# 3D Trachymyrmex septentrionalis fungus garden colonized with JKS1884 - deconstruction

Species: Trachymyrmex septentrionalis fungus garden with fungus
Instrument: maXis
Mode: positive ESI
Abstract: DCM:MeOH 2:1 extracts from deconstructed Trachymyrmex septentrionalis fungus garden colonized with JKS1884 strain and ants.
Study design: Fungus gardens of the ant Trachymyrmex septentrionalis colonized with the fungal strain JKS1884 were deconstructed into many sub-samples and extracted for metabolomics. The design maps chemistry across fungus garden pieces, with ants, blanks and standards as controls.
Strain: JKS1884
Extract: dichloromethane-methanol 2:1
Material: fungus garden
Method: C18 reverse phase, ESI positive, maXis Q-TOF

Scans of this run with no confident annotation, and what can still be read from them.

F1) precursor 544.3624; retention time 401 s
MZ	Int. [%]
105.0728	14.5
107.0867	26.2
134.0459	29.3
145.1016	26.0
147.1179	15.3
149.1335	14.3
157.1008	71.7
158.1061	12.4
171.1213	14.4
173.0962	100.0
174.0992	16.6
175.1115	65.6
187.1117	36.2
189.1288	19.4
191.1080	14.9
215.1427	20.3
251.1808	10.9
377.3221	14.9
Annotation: Best ion formula, uncertain: C32H50NO6+. Confidence 0.59.
Assigned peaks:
  134.0459: C4H8NO4+
  145.1016: C11H13+
  147.1179: C11H15+
  149.1335: C11H17+
  157.1008: C12H13+
  173.0962: C12H13O+
  175.1115: C12H15O+
  187.1117: C13H15O+
  189.1288: C13H17O+
  191.1080: C12H15O2+
  215.1427: C15H19O+
  251.1808: C19H23+
  377.3221: C28H41+ (C4H9NO6 lost)

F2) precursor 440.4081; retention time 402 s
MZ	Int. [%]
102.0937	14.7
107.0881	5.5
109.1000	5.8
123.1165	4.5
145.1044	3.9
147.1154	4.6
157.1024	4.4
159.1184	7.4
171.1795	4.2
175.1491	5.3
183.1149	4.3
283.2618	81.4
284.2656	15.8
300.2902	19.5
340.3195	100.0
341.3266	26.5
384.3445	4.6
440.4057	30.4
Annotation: Best ion formula, uncertain: C27H54NO3+. A better scan would help confirm this.

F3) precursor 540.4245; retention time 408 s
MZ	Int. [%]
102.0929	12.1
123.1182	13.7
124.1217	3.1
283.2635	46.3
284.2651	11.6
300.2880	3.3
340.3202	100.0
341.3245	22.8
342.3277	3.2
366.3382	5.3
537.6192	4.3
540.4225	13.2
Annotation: C31H58NO6+; most likely C31H57NO6 as [M+H]+. No structure assigned. Class: Fatty Acyls. Confidence 0.81.
Structure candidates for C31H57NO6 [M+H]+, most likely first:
  CCCCCCCCCCCCCCCC(=O)OCCN1C(C)(C)CC(OC(=O)CCC(=O)O)CC1(C)C (in silico) (23%)
  other (77%)
Assigned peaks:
  283.2635: C18H35O2+
  340.3202: C21H42NO2+
  366.3382: C23H44NO2+ (C8H14O4 lost)
  540.4225: C31H58NO6+ (precursor)

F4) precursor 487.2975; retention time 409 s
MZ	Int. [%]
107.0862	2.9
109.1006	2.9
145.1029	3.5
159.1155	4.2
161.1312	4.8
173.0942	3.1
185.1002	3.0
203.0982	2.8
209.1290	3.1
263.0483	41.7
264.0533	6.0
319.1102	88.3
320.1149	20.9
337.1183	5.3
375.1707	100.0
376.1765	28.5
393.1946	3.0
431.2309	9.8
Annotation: Tentatively CC(C)(C)c1cc2c(c(C(C)(C)C)c1)OP(=O)(O)Oc1c(cc(C(C)(C)C)cc1C(C)(C)C)C2 (C29H43O4P, [M+H]+). Confidence 0.56.
Structure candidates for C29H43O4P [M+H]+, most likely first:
  CC(C)(C)c1cc2c(c(C(C)(C)C)c1)OP(=O)(O)Oc1c(cc(C(C)(C)C)cc1C(C)(C)C)C2 (56%)
  other (44%)
Assigned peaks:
  319.1102: C17H20O4P+ (C12H24 lost)
  375.1707: C21H28O4P+ (C8H16 lost)

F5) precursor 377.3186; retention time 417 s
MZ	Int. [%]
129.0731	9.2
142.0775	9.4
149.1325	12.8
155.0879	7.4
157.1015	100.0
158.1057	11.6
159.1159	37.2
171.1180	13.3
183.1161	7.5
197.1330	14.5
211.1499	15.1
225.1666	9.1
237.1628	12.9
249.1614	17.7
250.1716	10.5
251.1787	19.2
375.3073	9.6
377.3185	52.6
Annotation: Best ion formula, uncertain: C28H41+. A better scan would help confirm this. Confidence 0.71.
Assigned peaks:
  149.1325: C11H17+
  157.1015: C12H13+
  171.1180: C13H15+
  197.1330: C15H17+ (C13H24 lost)
  250.1716: C19H22+•
  251.1787: C19H23+ (C9H18 lost)
  377.3185: C28H41+ (precursor)

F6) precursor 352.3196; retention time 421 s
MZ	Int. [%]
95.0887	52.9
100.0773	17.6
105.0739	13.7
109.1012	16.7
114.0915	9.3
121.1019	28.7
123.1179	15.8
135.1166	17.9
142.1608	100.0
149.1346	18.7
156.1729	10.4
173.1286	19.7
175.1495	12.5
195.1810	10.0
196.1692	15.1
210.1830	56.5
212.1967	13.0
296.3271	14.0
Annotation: Best ion formula, uncertain: C22H42NO2+. A better scan would help confirm this. Much of the strong signal is not assigned to this ion.

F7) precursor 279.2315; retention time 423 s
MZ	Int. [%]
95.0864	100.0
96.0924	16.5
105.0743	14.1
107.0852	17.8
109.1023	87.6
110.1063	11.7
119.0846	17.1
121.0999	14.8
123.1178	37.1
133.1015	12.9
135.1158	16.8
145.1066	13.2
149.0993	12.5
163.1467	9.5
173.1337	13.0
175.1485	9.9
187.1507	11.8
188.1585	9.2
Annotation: Ion formula C18H31O2+; adduct and structure open. A better scan would help confirm this. Confidence 0.98.
Assigned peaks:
  95.0864: C7H11+ (C11H20O2 lost)
  107.0852: C8H11+ (C10H20O2 lost)
  109.1023: C8H13+ (C10H18O2 lost)
  123.1178: C9H15+ (C9H16O2 lost)
  133.1015: C10H13+ (C8H18O2 lost)
  175.1485: C13H19+ (C5H12O2 lost)

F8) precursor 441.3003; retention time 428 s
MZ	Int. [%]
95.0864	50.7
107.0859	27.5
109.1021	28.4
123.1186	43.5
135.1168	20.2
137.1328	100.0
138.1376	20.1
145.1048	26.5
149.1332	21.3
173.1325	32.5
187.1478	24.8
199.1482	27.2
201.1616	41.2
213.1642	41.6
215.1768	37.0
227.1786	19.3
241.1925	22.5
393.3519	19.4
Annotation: Best ion formula, uncertain: C28H41O4+. Confidence 0.83.
Assigned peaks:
  95.0864: C7H11+
  107.0859: C8H11+
  109.1021: C8H13+
  135.1168: C10H15+
  137.1328: C10H17+
  149.1332: C11H17+
  173.1325: C13H17+
  187.1478: C14H19+
  199.1482: C15H19+
  213.1642: C16H21+
  227.1786: C17H23+
